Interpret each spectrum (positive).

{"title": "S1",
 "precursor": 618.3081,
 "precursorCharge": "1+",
 "peaks": [[76.0218, 229, "C2H6NS+"], [83.0492, 70, "C5H7O+"], [86.0965, 344, "C5H12N+"], [95.0855, 77, "C7H11+"], [109.1013, 480, "C8H13+"], [119.0860, 47, "C9H11+"], [120.0809, 85, "C8H10N+"], [130.0500, 86, "C5H8NO3+"], [139.1118, 932, "C9H15O+"], [144.0115, 76, "C5H6NO2S+"], [151.1121, 159, "C10H15O+"], [155.1066, 453, "C9H15O2+"], [162.0223, 381, "C5H8NO3S+"], [173.1174, 1000, "C9H17O3+"], [179.0486, 716], [193.1227, 94, "C12H17O2+"], [199.1804, 203, "C11H23N2O+"], [211.1332, 123, "C12H19O3+"], [227.1759, 209, "C12H23N2O2+"], [233.0595, 184], [261.1593, 93, "C15H21N2O2+"], [275.2005, 113, "C18H27O2+"], [293.2102, 500], [308.0903, 473], [340.2597, 93, "C18H34N3O3+"], [447.3466, 97], [453.2413, 95, "C23H37N2O5S+"], [471.2491, 95, "C26H35N2O6+"]]}
Result: Best ion formula, uncertain: C28H48N3O10S+. This scan alone may not settle the call. Confidence 0.75. Eluted at 3.7 min.

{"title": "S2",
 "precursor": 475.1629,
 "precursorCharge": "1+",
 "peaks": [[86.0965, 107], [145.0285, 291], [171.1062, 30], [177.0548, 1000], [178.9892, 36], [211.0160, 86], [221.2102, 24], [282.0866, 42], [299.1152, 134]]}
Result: By mass alone: 86.0965 C5H12N+. Ranked ion formulas (unconfirmed): C23H28N2O7P+ (90% of fragment height). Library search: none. Eluted at 3.5 min.

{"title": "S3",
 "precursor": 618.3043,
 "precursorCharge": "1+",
 "peaks": [[76.0219, 237, "C2H6NS+"], [81.0700, 65, "C6H9+"], [84.0442, 70, "C4H6NO+"], [86.0965, 222, "C5H12N+"], [93.0697, 58, "C7H9+"], [95.9641, 52], [109.1013, 136, "C8H13+"], [116.0160, 82, "C4H6NOS+"], [125.0971, 61, "C8H13O+"], [133.1235, 57], [137.0965, 77, "C9H13O+"], [139.1117, 427, "C9H15O+"], [145.0608, 1000, "C5H9N2O3+"], [151.1120, 277, "C10H15O+"], [155.1069, 207, "C9H15O2+"], [162.0222, 490, "C5H8NO3S+"], [173.1176, 299, "C9H17O3+"], [179.0488, 678], [195.1411, 67], [233.0587, 67], [251.1831, 51, "C16H27S+"], [275.2000, 96, "C18H27O2+"], [276.2088, 55], [293.2110, 780, "C18H29O3+"], [308.0912, 306], [350.2130, 78], [453.2431, 124], [471.2516, 291]]}
Result: Best ion formula, uncertain: C28H48N3O10S+. Confidence 0.56. Eluted at 3.8 min.

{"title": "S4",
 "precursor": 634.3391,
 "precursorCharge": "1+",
 "peaks": [[76.0217, 197, "C2H6NS+"], [81.0701, 99, "C6H9+"], [95.0853, 42, "C7H11+"], [99.0800, 138, "C6H11O+"], [109.1013, 31], [116.0163, 71, "C4H6NOS+"], [121.1012, 44, "C9H13+"], [130.0497, 37], [135.1169, 30], [144.0116, 77, "C5H6NO2S+"], [145.0606, 30], [151.1120, 161, "C10H15O+"], [161.1322, 38], [162.0220, 286, "C5H8NO3S+"], [163.1115, 94, "C11H15O+"], [179.0487, 571], [179.1431, 110, "C12H19O+"], [233.0591, 119], [241.1936, 40], [277.2161, 307, "C18H29O2+"], [295.2264, 1000, "C18H31O3+"], [308.0906, 84], [402.2686, 34], [473.2685, 41, "C23H41N2O6S+"], [487.2839, 80, "C24H43N2O6S+"], [505.2940, 128, "C24H45N2O7S+"], [527.2790, 29], [559.3024, 83, "C27H47N2O8S+ (loss of C2H5NO2)"]]}
Result: Best ion formula, uncertain: C29H52N3O10S+. Confidence 0.59. Eluted at 3.8 min.
Ranked candidates for C29H51N3O10S [M+H]+: CCCCCC(O)C(CC(=O)CCCCCCCCC(=O)OC)SCC(NC(=O)CCC(N)C(=O)O)C(=O)NCC(=O)O (in silico) (0.08); CCCCCCC(=O)CC(SCC(NC(=O)CCC(N)C(=O)O)C(=O)NCC(=O)O)C(O)CCCCCCCC(=O)OC (in silico) (0.04); none of these (0.88)

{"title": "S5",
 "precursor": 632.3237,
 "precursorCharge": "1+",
 "peaks": [[86.0965, 302, "C5H12N+"], [109.1013, 65, "C8H13+"], [141.0699, 63, "C11H9+"], [151.1117, 395, "C10H15O+"], [162.0223, 76, "C5H8NO3S+"], [173.1170, 105, "C9H17O3+"], [179.0485, 267], [207.2438, 57], [259.1258, 60, "C15H19N2S+"], [293.2114, 1000, "C18H29O3+"], [308.0899, 223, "C10H18N3O6S+"], [585.2962, 69]]}
Result: Ion C29H50N3O10S+, likely [M+H]+ of C29H49N3O10S; structure open. Confidence 0.83. Eluted at 3.7 min.

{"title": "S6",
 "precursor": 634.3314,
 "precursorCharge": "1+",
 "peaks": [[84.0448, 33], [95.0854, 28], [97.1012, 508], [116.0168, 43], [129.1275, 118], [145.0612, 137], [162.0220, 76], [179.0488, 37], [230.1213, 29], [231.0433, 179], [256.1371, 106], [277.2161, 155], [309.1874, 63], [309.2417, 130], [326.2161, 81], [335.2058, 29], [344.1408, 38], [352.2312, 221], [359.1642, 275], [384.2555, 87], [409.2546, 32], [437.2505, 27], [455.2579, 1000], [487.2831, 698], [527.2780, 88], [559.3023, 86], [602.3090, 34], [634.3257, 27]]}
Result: By mass alone: 129.1275 C8H17O+, 97.1012 C7H13+. Formula: undetermined. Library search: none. Eluted at 4.1 min.

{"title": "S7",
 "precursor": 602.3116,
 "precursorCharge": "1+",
 "peaks": [[76.0218, 406, "C2H6NS+"], [81.0702, 74, "C6H9+"], [95.0857, 80, "C7H11+"], [97.1012, 97, "C7H13+"], [99.0805, 146, "C6H11O+"], [116.0165, 106, "C4H6NOS+"], [125.0962, 141, "C8H13O+"], [130.0500, 127, "C5H8NO3+"], [133.1014, 64, "C10H13+"], [142.0322, 55, "C6H8NOS+"], [144.0114, 170, "C5H6NO2S+"], [151.1118, 91, "C10H15O+"], [161.1327, 129, "C12H17+"], [162.0222, 578, "C5H8NO3S+"], [163.1116, 66, "C11H15O+"], [170.0271, 54, "C7H8NO2S+"], [179.0487, 1000], [179.1432, 100, "C12H19O+"], [189.1123, 157, "C9H17O4+"], [215.0486, 72], [233.0592, 203], [277.2159, 294, "C18H29O2+"], [295.2263, 197, "C18H31O3+"], [308.0907, 278], [370.2415, 96, "C20H36NO3S+"], [455.2575, 158, "C23H39N2O5S+"], [473.2673, 80, "C23H41N2O6S+"], [602.3134, 60, "C28H48N3O9S+ precursor"]]}
Result: Ion C28H48N3O9S+, likely [M+H]+ of C28H47N3O9S; structure open. Confidence 0.75. Eluted at 3.9 min.
Ranked candidates for C28H47N3O9S [M+H]+: CCCCCC(=O)CC(C=CCCCCCCCC(=O)O)SCC(NC(=O)CCC(N)C(=O)O)C(=O)NCC(=O)O (in silico) (0.06); CCCCCC=CC(CC(=O)CCCCCCCC(=O)O)SCC(NC(=O)CCC(N)C(=O)O)C(=O)NCC(=O)O (in silico) (0.06); none of these (0.88)

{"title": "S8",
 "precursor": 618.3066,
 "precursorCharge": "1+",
 "peaks": [[76.0221, 177, "C2H6NS+"], [79.0149, 45], [83.0856, 59, "C6H11+"], [86.0967, 244, "C5H12N+"], [95.0855, 51, "C7H11+"], [120.0807, 88, "C8H10N+"], [121.1014, 71, "C9H13+"], [125.0959, 198, "C8H13O+"], [130.0499, 88, "C5H8NO3+"], [139.1121, 270, "C9H15O+"], [151.1119, 79, "C10H15O+"], [159.1157, 57], [162.0222, 316, "C5H8NO3S+"], [173.1174, 227, "C9H17O3+"], [177.0333, 127], [177.1273, 66, "C12H17O+"], [179.0487, 531], [189.1123, 87, "C9H17O4+"], [231.0453, 207], [233.0605, 106], [275.2004, 270, "C18H27O2+"], [293.2107, 1000, "C18H29O3+"], [308.0888, 365, "C13H14N3O6+"], [453.2434, 82], [471.2501, 120], [489.2619, 107, "C23H41N2O7S+"], [543.2658, 73], [618.3027, 217, "C28H48N3O10S+ precursor"]]}
Result: Best ion formula, uncertain: C28H48N3O10S+. Class: Carboxylic acids and derivatives. Confidence 0.76. Eluted at 3.5 min.

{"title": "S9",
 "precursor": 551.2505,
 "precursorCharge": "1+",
 "peaks": [[86.0964, 26], [96.0807, 35, "C6H10N+"], [97.0649, 136, "C6H9O+"], [120.0807, 26], [124.0758, 116, "C7H10NO+"], [146.0602, 20], [148.1122, 62, "C10H14N+"], [150.0548, 20], [152.0704, 27], [165.1388, 83, "C10H17N2+"], [166.0502, 61, "C8H8NO3+"], [166.1228, 483, "C10H16NO+"], [193.0614, 48, "C9H9N2O3+"], [193.1336, 667, "C11H17N2O+"], [194.1176, 104, "C11H16NO2+"], [215.1182, 114, "C13H15N2O+"], [221.1286, 43, "C12H17N2O2+"], [243.1127, 77, "C14H15N2O2+"], [261.1228, 51, "C14H17N2O3+"], [263.1390, 66, "C14H19N2O3+"], [275.1395, 52, "C15H19N2O3+"], [358.2123, 91, "C20H28N3O3+"], [359.1965, 68, "C20H27N2O4+"], [386.2080, 185, "C21H28N3O4+"], [404.1810, 48, "C20H26N3O6+"], [414.2014, 21], [516.4056, 21], [551.2500, 1000, "C29H35N4O7+ precursor"]]}
Result: Best ion formula, uncertain: C29H35N4O7+. Confidence 0.51. Eluted at 3.6 min.

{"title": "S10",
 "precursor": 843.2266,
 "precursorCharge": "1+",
 "peaks": [[86.0964, 27], [117.0336, 37], [145.0287, 379, "C9H5O2+"], [147.0448, 23], [153.1249, 24], [175.0401, 51], [177.0547, 1000, "C10H9O3+"], [181.1233, 29], [213.0549, 118, "C13H9O3+"], [335.0917, 168, "C20H15O5+"], [343.0790, 145, "C16H16NaO7+"], [353.1025, 117, "C20H17O6+"], [367.1197, 97], [447.3474, 31], [555.1462, 48, "C26H28NaO12+"], [597.1602, 137], [767.6993, 30], [843.2335, 528, "C38H44NaO20+ precursor"]]}
Result: Tentatively COc1cc(C=CC(=O)OCC2OC(COC(C)=O)(OC3OC(COC(C)=O)C(O)C(O)C3OC(C)=O)C(OC(=O)C=Cc3ccc(O)c(OC)c3)C2O)ccc1O or a related isomer (C38H44O20, [M+Na]+). Class: Carboxylic acids and derivatives. This scan alone may not settle the call. Confidence 0.52. Eluted at 3.9 min.
Ranked candidates for C38H44O20 [M+Na]+: Smiglaside C (Not validated), COc1cc(C=CC(=O)OCC2OC(CO)(OC3OC(COC(C)=O)C(OC(C)=O)C(O)C3OC(C)=O)C(OC(=O)C=Cc3ccc(O)c(OC)c3)C2O)ccc1O (0.30); COc1cc(C=CC(=O)OCC2OC(COC(C)=O)(OC3OC(COC(C)=O)C(O)C(O)C3OC(C)=O)C(OC(=O)C=Cc3ccc(O)c(OC)c3)C2O)ccc1O (0.16); none of these (0.54)

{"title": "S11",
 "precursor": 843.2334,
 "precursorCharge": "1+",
 "peaks": [[86.0967, 31], [145.0285, 55, "C9H5O2+"], [177.0548, 277, "C10H9O3+"], [178.0609, 30], [228.8183, 30], [279.0955, 29], [343.0792, 254, "C16H16NaO7+"], [345.9656, 28], [403.0987, 33], [537.1312, 41, "C17H29O19+"], [555.1487, 306], [589.5956, 28], [590.6982, 28], [597.1572, 375, "C28H30NaO13+"], [698.5490, 31], [843.2330, 1000, "C38H44NaO20+ precursor"]]}
Result: Tentatively COc1cc(C=CC(=O)OCC2OC(COC(C)=O)(OC3OC(COC(C)=O)C(O)C(O)C3OC(C)=O)C(OC(=O)C=Cc3ccc(O)c(OC)c3)C2O)ccc1O or a related isomer (C38H44O20, [M+Na]+). Confidence 0.53. Eluted at 3.9 min.
Ranked candidates for C38H44O20 [M+Na]+: Smiglaside C (Not validated), COc1cc(C=CC(=O)OCC2OC(CO)(OC3OC(COC(C)=O)C(OC(C)=O)C(O)C3OC(C)=O)C(OC(=O)C=Cc3ccc(O)c(OC)c3)C2O)ccc1O (0.30); COc1cc(C=CC(=O)OCC2OC(COC(C)=O)(OC3OC(COC(C)=O)C(O)C(O)C3OC(C)=O)C(OC(=O)C=Cc3ccc(O)c(OC)c3)C2O)ccc1O (0.20); none of these (0.50)

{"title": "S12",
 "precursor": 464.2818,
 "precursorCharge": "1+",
 "peaks": [[81.0696, 17], [105.0699, 33, "C8H9+"], [109.1013, 26], [120.0806, 110, "C8H10N+"], [135.1169, 26], [138.0548, 20], [146.0964, 498, "C10H12N+"], [164.1073, 16], [166.0865, 27, "C9H12NO2+"], [192.1021, 671, "C11H14NO2+"], [253.1961, 19], [315.2422, 15], [385.2311, 15], [437.8557, 15], [464.2800, 1000, "C29H38NO4+ precursor"]]}
Result: Best ion formula, uncertain: C29H38NO4+. Confidence 0.57. Eluted at 4.1 min.
Ranked candidates for C29H37NO4 [M+H]+: CC12CCC3c4ccc(OCCNC(Cc5ccccc5)C(=O)O)cc4CCC3C1CCC2O (in silico) (0.14); none of these (0.86)

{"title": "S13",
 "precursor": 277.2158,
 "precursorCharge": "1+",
 "peaks": [[77.0113, 37], [79.0545, 182, "C6H7+"], [81.0702, 201, "C6H9+"], [83.0857, 86, "C6H11+"], [87.0442, 671, "C4H7O2+"], [93.0700, 268, "C7H9+"], [95.0855, 200, "C7H11+"], [105.0699, 76, "C8H9+"], [107.0856, 263, "C8H11+"], [109.1015, 48, "C8H13+"], [111.0804, 208, "C7H11O+"], [121.1009, 92, "C9H13+"], [133.1013, 90, "C10H13+"], [135.1167, 233, "C10H15+"], [147.1166, 77, "C11H15+"], [149.0239, 43], [149.1320, 157, "C11H17+"], [158.0810, 74], [161.1324, 67, "C12H17+"], [172.0970, 1000], [199.8892, 45], [277.2155, 562, "C18H29O2+ precursor"]]}
Result: Composition C18H29O2+; not identified further. This scan alone may not settle the call. Confidence 0.97. Eluted at 4.2 min.

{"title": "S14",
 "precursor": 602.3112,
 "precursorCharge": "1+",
 "peaks": [[81.0701, 76, "C6H9+"], [93.0701, 28], [95.0855, 87, "C7H11+"], [121.1014, 23], [137.0963, 21], [224.1102, 27], [225.1143, 21], [226.1049, 38], [242.1210, 124, "C12H20NO2S+"], [243.1249, 95], [244.1160, 161, "C15H18NS+"], [277.2162, 52, "C18H29O2+"], [278.2190, 27], [295.2257, 28], [336.2128, 22], [337.2028, 32], [344.1405, 50], [345.1440, 71], [346.1389, 153], [347.1477, 21], [352.2311, 34], [353.2353, 42, "C17H37O5S+"], [354.2301, 136, "C16H36NO5S+"], [372.2420, 34], [455.2579, 115, "C23H39N2O5S+"], [456.2609, 176], [457.2588, 1000], [529.2807, 49, "C27H45O8S+ (loss of CH3N3O)"]]}
Result: Best ion formula, uncertain: C28H48N3O9S+. This scan alone may not settle the call. Confidence 0.79. Eluted at 4.1 min.

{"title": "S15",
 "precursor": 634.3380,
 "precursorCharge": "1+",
 "peaks": [[76.0218, 238, "C2H6NS+"], [107.0857, 88, "C8H11+"], [141.9343, 55], [144.0114, 80, "C5H6NO2S+"], [162.0224, 625, "C5H8NO3S+"], [179.0487, 1000], [214.7944, 67], [233.0585, 96], [277.2162, 375, "C18H29O2+"], [284.0926, 61], [295.2268, 411, "C18H31O3+"], [308.0908, 105], [309.2419, 557, "C19H33O3+"], [352.2317, 400], [369.9881, 71], [402.2697, 59], [455.2556, 372], [487.2858, 472, "C24H43N2O6S+"], [505.2970, 83], [530.7868, 66], [559.3062, 83, "C27H47N2O8S+ (loss of C2H5NO2)"]]}
Result: Best ion formula, uncertain: C29H52N3O10S+. Confidence 0.59. Eluted at 4.0 min.
Ranked candidates for C29H51N3O10S [M+H]+: CCCCCC(O)C(CC(=O)CCCCCCCCC(=O)OC)SCC(NC(=O)CCC(N)C(=O)O)C(=O)NCC(=O)O (in silico) (0.08); CCCCCCC(=O)CC(SCC(NC(=O)CCC(N)C(=O)O)C(=O)NCC(=O)O)C(O)CCCCCCCC(=O)OC (in silico) (0.04); none of these (0.88)

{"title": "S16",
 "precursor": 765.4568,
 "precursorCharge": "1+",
 "peaks": [[86.0965, 335, "C5H12N+"], [120.0807, 277, "C8H10N+"], [128.1147, 32], [136.0759, 457, "C8H10NO+"], [143.9009, 34], [160.0462, 33], [199.1801, 151, "C11H23N2O+"], [211.1435, 64, "C11H19N2O2+"], [217.1340, 1000, "C13H17N2O+"], [227.1758, 61, "C12H23N2O2+"], [245.1287, 748, "C14H17N2O2+"], [263.1389, 137, "C14H19N2O3+"], [264.1407, 35], [283.1436, 161, "C17H19N2O2+"], [295.1649, 235, "C15H23N2O4+"], [311.1391, 50, "C18H19N2O3+"], [408.1935, 248], [425.2501, 30], [449.2094, 34], [539.2844, 412], [590.2375, 38]]}
Result: Best ion formula, uncertain: C41H61N6O8+. Confidence 0.66. Eluted at 3.6 min.

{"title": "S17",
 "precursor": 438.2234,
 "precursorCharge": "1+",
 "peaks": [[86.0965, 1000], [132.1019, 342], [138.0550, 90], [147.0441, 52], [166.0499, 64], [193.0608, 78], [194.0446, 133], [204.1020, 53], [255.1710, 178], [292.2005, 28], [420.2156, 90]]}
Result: Ranked ion formulas (unconfirmed): C21H32N3O7+ (94% of fragment height). The first would be C21H31N3O7 as [M+H]+. Under C21H32N3O7+: main product ions: 255.1710 C13H23N2O3+, 204.1020 C12H14NO2+, 194.0446 C9H8NO4+, 193.0608 C9H9N2O3+, 166.0499 C8H8NO3+, 147.0441 C9H7O2+, 138.0550 C7H8NO2+, 132.1019 C6H14NO2+, 86.0965 C5H12N+. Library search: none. Eluted at 4.1 min.

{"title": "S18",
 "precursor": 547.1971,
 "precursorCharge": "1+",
 "peaks": [[86.0966, 30], [107.0490, 60, "C7H7O+"], [119.0490, 105, "C8H7O+"], [147.0441, 1000, "C9H7O2+"], [167.0705, 96, "C9H11O3+"], [229.0860, 67, "C14H13O3+"], [231.1022, 116, "C14H15O3+"], [291.1028, 51, "C19H15O3+"], [293.0802, 25], [319.0963, 23], [323.1261, 46], [336.0990, 52], [351.1236, 75, "C21H19O5+"], [353.1009, 31], [368.1256, 87], [383.1495, 458, "C22H23O6+"]]}
Result: Ion C31H31O9+, likely [M+H]+ of C31H30O9; structure open. Confidence 0.73. Eluted at 4.1 min.

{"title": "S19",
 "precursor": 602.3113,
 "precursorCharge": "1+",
 "peaks": [[81.0700, 47, "C6H9+"], [95.0856, 44, "C7H11+"], [114.0372, 22], [116.0165, 27], [147.1168, 29], [162.0221, 27], [165.1279, 33], [170.1000, 306, "C9H16NS+"], [173.1327, 29], [179.0484, 28], [209.1541, 32], [216.0570, 38], [231.0436, 41], [272.1188, 254, "C18H14N3+"], [273.1267, 42], [277.2156, 116, "C18H29O2+"], [295.2272, 37], [309.1879, 28], [324.2333, 30], [326.2160, 23], [334.2216, 30], [335.2038, 44, "C20H31O2S+"], [352.2310, 185, "C20H34NO2S+"], [370.2414, 53, "C20H36NO3S+"], [409.2527, 35], [455.2577, 1000, "C23H39N2O5S+"], [527.2782, 42, "C26H43N2O7S+ (loss of C2H5NO2)"], [602.3126, 45, "C28H48N3O9S+ precursor"]]}
Result: Best ion formula, uncertain: C28H48N3O9S+. This scan alone may not settle the call. Confidence 0.80. Eluted at 4.0 min.

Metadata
Species: Zea mays
Mass spectrometer: Q-Exactive
Preparation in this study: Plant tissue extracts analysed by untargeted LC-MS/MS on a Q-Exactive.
Run details: treatment: uninoculated control; material: seed; time: time point T1
Dataset: Corn Time Laps II
